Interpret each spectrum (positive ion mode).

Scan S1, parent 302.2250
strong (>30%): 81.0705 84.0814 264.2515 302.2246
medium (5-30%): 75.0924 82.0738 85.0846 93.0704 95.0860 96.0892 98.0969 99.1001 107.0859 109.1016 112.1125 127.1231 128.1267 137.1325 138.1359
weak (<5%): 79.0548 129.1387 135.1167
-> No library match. No confident formula. Fragments with one fitting formula: 137.1325 C10H17+, 127.1231 C7H15N2+, 112.1125 C7H14N+, 109.1016 C8H13+, 107.0859 C8H11+, 98.0969 C6H12N+, 95.0860 C7H11+, 93.0704 C7H9+, 84.0814 C5H10N+, 81.0705 C6H9+. Elutes at 6.9 min.

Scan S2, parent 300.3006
strong (>30%): 81.0704 [C6H9+] 300.3007 [C17H38N3O+ (precursor)]
medium (5-30%): 75.0923 [C3H11N2+] 79.0548 [C6H7+] 84.0813 [C5H10N+] 95.0860 [C7H11+] 112.1123 [C7H14N+] 129.1387 [C7H17N2+] 137.1325 [C10H17+] 146.1651 [C7H20N3+] 229.2273 [C13H29N2O+ (C4H9N lost)] 264.2513
weak (<5%): 85.0846 98.0968 [C6H12N+] 99.1001 127.1231 283.2743 [C17H35N2O+ (NH3 lost)]
-> Likely formula C17H37N3O ([M+H]+, ion C17H38N3O+). (p = 0.76). Elutes at 6.9 min.

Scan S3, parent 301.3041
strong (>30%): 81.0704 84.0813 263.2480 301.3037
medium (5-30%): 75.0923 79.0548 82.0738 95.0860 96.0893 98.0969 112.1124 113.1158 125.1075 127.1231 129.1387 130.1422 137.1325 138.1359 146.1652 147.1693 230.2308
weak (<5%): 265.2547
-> Likely formula C17H37N3O ([M+H]+, ion C17H38N3O+). The selected precursor is its M+1 isotope peak. (p = 0.72). Elutes at 6.9 min.

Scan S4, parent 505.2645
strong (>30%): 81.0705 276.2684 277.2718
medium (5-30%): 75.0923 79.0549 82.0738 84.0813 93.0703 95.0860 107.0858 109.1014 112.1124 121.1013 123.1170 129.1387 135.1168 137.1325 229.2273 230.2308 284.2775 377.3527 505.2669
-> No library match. No confident formula. Fragments with one fitting formula: 137.1325 C10H17+, 135.1168 C10H15+, 129.1387 C7H17N2+, 123.1170 C9H15+, 112.1124 C7H14N+, 109.1014 C8H13+, 107.0858 C8H11+, 95.0860 C7H11+, 93.0703 C7H9+, 84.0813 C5H10N+, 81.0705 C6H9+, 79.0549 C6H7+, 75.0923 C3H11N2+. Elutes at 6.9 min.

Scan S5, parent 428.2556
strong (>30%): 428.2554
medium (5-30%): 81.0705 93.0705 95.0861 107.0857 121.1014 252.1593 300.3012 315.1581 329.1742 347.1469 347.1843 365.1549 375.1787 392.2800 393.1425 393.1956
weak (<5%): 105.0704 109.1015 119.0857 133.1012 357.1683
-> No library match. No confident formula. Precursor loses HCl to 392.2800. Fragments with one fitting formula: 119.0857 C9H11+, 109.1015 C8H13+, 107.0857 C8H11+, 105.0704 C8H9+, 95.0861 C7H11+, 93.0705 C7H9+, 81.0705 C6H9+. Elutes at 6.9 min.

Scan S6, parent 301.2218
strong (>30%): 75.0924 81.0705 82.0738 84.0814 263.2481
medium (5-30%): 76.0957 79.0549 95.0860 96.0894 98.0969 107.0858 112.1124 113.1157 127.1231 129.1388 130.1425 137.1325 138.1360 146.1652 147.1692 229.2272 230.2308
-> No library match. No confident formula. Fragments with one fitting formula: 146.1652 C7H20N3+, 129.1388 C7H17N2+, 127.1231 C7H15N2+, 112.1124 C7H14N+, 98.0969 C6H12N+, 95.0860 C7H11+, 84.0814 C5H10N+, 81.0705 C6H9+, 79.0549 C6H7+, 75.0924 C3H11N2+. Elutes at 7.0 min.

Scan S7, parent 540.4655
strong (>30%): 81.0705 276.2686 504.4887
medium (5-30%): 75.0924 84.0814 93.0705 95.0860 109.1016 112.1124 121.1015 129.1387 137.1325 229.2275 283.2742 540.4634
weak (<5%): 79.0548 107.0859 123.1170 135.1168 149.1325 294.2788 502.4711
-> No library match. No confident formula. Fragments with one fitting formula: 137.1325 C10H17+, 129.1387 C7H17N2+, 112.1124 C7H14N+, 109.1016 C8H13+, 95.0860 C7H11+, 93.0705 C7H9+, 84.0814 C5H10N+, 81.0705 C6H9+, 75.0924 C3H11N2+. Elutes at 7.0 min.

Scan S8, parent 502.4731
strong (>30%): 81.0705 [C6H9+] 276.2684 [C19H34N+] 502.4727 [C32H60N3O+ (precursor)]
medium (5-30%): 75.0924 [C3H11N2+] 79.0548 [C6H7+] 84.0814 [C5H10N+] 93.0704 [C7H9+] 95.0860 [C7H11+] 107.0859 [C8H11+] 109.1015 [C8H13+] 112.1124 [C7H14N+] 121.1013 129.1387 [C7H17N2+] 135.1170 [C10H15+] 137.1325 [C10H17+] 227.2117 [C13H27N2O+] 281.2587 [C17H33N2O+] 292.2639 [C19H34NO+]
weak (<5%): 91.0549 [C7H7+] 105.0702 [C8H9+] 123.1174 149.1325 [C11H17+]
-> Best ion formula, uncertain: C32H60N3O+. (p = 0.59). Elutes at 7.0 min.

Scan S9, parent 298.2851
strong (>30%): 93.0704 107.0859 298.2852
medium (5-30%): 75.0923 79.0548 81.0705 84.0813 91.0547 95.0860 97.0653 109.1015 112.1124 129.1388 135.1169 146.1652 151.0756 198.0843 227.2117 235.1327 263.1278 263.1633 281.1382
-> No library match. Tentative formulas, best first: C17H36N3O+ 0.90. Top candidate: [M+H]+ of C17H35N3O. Under C17H36N3O+: peaks explained: 227.2117 C13H27N2O+, 146.1652 C7H20N3+, 135.1169 C10H15+, 129.1388 C7H17N2+, 112.1124 C7H14N+, 109.1015 C8H13+, 107.0859 C8H11+, 97.0653 C6H9O+, 95.0860 C7H11+, 93.0704 C7H9+, 91.0547 C7H7+, 84.0813 C5H10N+, 81.0705 C6H9+, 79.0548 C6H7+, 75.0923 C3H11N2+. Elutes at 7.0 min.

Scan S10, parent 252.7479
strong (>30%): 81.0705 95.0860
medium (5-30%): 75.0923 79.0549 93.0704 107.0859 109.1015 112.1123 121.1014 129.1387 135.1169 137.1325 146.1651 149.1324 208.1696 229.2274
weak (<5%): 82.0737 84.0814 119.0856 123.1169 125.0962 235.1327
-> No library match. No confident formula. Elutes at 7.0 min.

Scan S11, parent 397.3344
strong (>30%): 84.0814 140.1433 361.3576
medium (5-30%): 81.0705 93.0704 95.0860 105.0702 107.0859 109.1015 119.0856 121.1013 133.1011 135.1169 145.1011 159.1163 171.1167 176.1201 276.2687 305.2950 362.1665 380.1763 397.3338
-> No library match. No confident formula. Fragments with one fitting formula: 140.1433 C9H18N+, 135.1169 C10H15+, 119.0856 C9H11+, 109.1015 C8H13+, 107.0859 C8H11+, 105.0702 C8H9+, 95.0860 C7H11+, 93.0704 C7H9+, 84.0814 C5H10N+, 81.0705 C6H9+. Elutes at 7.0 min.

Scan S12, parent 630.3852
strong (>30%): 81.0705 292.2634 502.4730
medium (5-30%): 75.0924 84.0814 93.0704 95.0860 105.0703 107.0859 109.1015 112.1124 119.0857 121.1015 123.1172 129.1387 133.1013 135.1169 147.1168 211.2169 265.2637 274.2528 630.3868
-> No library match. No confident formula. Fragments with one fitting formula: 147.1168 C11H15+, 135.1169 C10H15+, 129.1387 C7H17N2+, 123.1172 C9H15+, 119.0857 C9H11+, 112.1124 C7H14N+, 109.1015 C8H13+, 107.0859 C8H11+, 105.0703 C8H9+, 95.0860 C7H11+, 93.0704 C7H9+, 84.0814 C5H10N+, 81.0705 C6H9+. Elutes at 7.1 min.

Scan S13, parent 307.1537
strong (>30%): 151.0754 [C9H11O2+] 207.1380 [C13H19O2+] 288.1955 288.6972
medium (5-30%): 81.0705 [C6H9+] 105.0702 [C8H9+] 107.0859 [C8H11+] 109.0652 [C7H9O+] 119.0858 [C9H11+] 123.0808 [C8H11O+] 133.1013 145.1013 159.1168 [C12H15+] 189.1274 [C13H17O+] 191.1069 [C12H15O2+] 243.1377 [C16H19O2+ (CH2O2 + H2O lost)] 261.1487 [C16H21O3+ (CH2O2 lost)] 271.1696 289.1438 [C17H21O4+ (H2O lost)] 289.1784 289.2015 307.1534 [C17H23O5+ (precursor)]
-> Likely formula C17H22O5 ([M+H]+, ion C17H23O5+). (p = 0.77). Elutes at 7.1 min.
Chance of each structure for C17H22O5 [M+H]+: Tenulin, CC1CC2OC(=O)C3(C)C2C(OC3(C)O)C2(C)C(=O)C=CC12: 0.13 | other: 0.87

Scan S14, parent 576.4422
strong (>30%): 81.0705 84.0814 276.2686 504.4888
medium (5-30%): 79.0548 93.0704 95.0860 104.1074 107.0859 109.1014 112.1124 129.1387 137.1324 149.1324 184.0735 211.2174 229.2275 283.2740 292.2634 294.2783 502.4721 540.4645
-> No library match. No confident formula. Fragments with one fitting formula: 149.1324 C11H17+, 137.1324 C10H17+, 129.1387 C7H17N2+, 112.1124 C7H14N+, 109.1014 C8H13+, 107.0859 C8H11+, 104.1074 C5H14NO+, 95.0860 C7H11+, 93.0704 C7H9+, 84.0814 C5H10N+, 81.0705 C6H9+, 79.0548 C6H7+. Elutes at 7.2 min.

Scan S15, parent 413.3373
strong (>30%): 76.0400 [C2H6NO2+] 118.0865 [C5H12NO2+] 296.2584 [C18H34NO2+]
medium (5-30%): 81.0705 [C6H9+] 83.0862 [C6H11+] 93.0703 [C7H9+] 95.0861 [C7H11+] 107.0859 [C8H11+] 109.1016 [C8H13+] 119.0857 [C9H11+] 123.1169 [C9H15+] 145.1013 378.1600 413.3378 [C23H45N2O4+ (precursor)]
weak (<5%): 84.0814 [C5H10N+] 95.0497 [C6H7O+] 105.0704 [C8H9+] 131.0856 [C10H11+] 133.1014 135.0807 [C9H11O+] 159.1167 [C12H15+] 378.2008
-> Likely formula C23H44N2O4 ([M+H]+, ion C23H45N2O4+). Class: Carboxylic acids and derivatives. (p = 0.85). Elutes at 7.2 min.

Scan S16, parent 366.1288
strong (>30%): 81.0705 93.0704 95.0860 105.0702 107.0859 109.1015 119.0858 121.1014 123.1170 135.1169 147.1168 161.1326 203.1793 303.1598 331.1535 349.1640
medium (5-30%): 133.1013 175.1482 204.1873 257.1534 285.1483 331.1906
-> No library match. Tentative formulas, best first: C19H25ClNO2S+ 0.08. Fragments with one fitting formula: 161.1326 C12H17+, 147.1168 C11H15+, 135.1169 C10H15+, 123.1170 C9H15+, 119.0858 C9H11+, 109.1015 C8H13+, 107.0859 C8H11+, 105.0702 C8H9+, 95.0860 C7H11+, 93.0704 C7H9+, 81.0705 C6H9+. Elutes at 7.2 min.

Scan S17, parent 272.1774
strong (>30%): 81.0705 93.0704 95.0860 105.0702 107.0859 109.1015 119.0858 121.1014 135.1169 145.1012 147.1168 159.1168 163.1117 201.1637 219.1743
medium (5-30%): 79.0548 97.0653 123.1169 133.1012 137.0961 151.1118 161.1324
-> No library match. Tentative formulas, best first: C14H27NO2P+ 0.57. Top candidate: [M+H]+ of C14H26NO2P. Fragments with one fitting formula: 159.1168 C12H15+, 151.1118 C10H15O+, 147.1168 C11H15+, 137.0961 C9H13O+, 135.1169 C10H15+, 123.1169 C9H15+, 119.0858 C9H11+, 109.1015 C8H13+, 107.0859 C8H11+, 105.0702 C8H9+, 97.0653 C6H9O+, 95.0860 C7H11+, 93.0704 C7H9+, 81.0705 C6H9+, 79.0548 C6H7+. Elutes at 7.2 min.

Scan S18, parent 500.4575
strong (>30%): 81.0705 [C6H9+] 151.1118 [C10H15O+] 225.1961 [C13H25N2O+] 276.2686 [C19H34N+] 500.4563 [C32H58N3O+ (precursor)]
medium (5-30%): 79.0549 [C6H7+] 93.0703 [C7H9+] 95.0497 [C6H7O+] 95.0860 [C7H11+] 105.0702 [C8H9+] 107.0859 [C8H11+] 109.0652 [C7H9O+] 109.1015 [C8H13+] 121.1015 123.0806 [C8H11O+] 123.1171 [C9H15+] 129.1387 [C7H17N2+] 133.1014 137.1325 [C10H17+] 279.2430 [C17H31N2O+]
weak (<5%): 84.0813 [C5H10N+] 166.1591 [C11H20N+]
-> Likely formula C32H57N3O ([M+H]+, ion C32H58N3O+). (p = 0.79). Elutes at 7.3 min.

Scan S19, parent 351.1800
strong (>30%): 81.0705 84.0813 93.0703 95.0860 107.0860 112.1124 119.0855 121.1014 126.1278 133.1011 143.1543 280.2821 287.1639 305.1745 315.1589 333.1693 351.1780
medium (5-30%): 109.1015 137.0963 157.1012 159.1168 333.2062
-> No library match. No confident formula. Precursor loses 2 H2O to 315.1589, CH2O2 to 305.1745, CH2O2 + H2O to 287.1639. Fragments with one fitting formula: 157.1012 C12H13+, 143.1543 C8H19N2+, 137.0963 C9H13O+, 126.1278 C8H16N+, 119.0855 C9H11+, 112.1124 C7H14N+, 109.1015 C8H13+, 107.0860 C8H11+, 95.0860 C7H11+, 93.0703 C7H9+, 84.0813 C5H10N+, 81.0705 C6H9+. Elutes at 7.3 min.

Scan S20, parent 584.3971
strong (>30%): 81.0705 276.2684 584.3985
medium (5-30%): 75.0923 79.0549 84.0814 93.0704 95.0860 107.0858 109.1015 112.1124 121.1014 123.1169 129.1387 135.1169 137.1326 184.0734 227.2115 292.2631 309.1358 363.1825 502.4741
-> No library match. No confident formula. Fragments with one fitting formula: 137.1326 C10H17+, 135.1169 C10H15+, 129.1387 C7H17N2+, 123.1169 C9H15+, 112.1124 C7H14N+, 109.1015 C8H13+, 107.0858 C8H11+, 95.0860 C7H11+, 93.0704 C7H9+, 84.0814 C5H10N+, 81.0705 C6H9+, 79.0549 C6H7+, 75.0923 C3H11N2+. Elutes at 7.3 min.

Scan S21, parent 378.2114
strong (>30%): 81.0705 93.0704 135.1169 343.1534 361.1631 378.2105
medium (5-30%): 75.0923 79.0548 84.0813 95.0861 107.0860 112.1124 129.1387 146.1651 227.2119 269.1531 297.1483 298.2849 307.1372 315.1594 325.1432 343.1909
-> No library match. No confident formula. Fragments with one fitting formula: 135.1169 C10H15+, 129.1387 C7H17N2+, 112.1124 C7H14N+, 107.0860 C8H11+, 95.0861 C7H11+, 93.0704 C7H9+, 84.0813 C5H10N+, 81.0705 C6H9+, 79.0548 C6H7+, 75.0923 C3H11N2+. Elutes at 7.3 min.

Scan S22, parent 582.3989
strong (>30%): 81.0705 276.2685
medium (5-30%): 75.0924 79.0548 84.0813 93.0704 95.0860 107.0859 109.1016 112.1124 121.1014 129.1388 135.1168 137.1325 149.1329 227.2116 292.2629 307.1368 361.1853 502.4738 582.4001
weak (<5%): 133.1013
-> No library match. No confident formula. Fragments with one fitting formula: 149.1329 C11H17+, 137.1325 C10H17+, 135.1168 C10H15+, 129.1388 C7H17N2+, 112.1124 C7H14N+, 109.1016 C8H13+, 107.0859 C8H11+, 95.0860 C7H11+, 93.0704 C7H9+, 84.0813 C5H10N+, 81.0705 C6H9+, 79.0548 C6H7+, 75.0924 C3H11N2+. Elutes at 7.3 min.

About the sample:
Source given for the study: environmental samples
Mass spectrometer: Q Exactive
Preparation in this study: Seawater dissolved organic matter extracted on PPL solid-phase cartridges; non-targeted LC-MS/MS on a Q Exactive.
Extract: PPL solid-phase extraction
Setting: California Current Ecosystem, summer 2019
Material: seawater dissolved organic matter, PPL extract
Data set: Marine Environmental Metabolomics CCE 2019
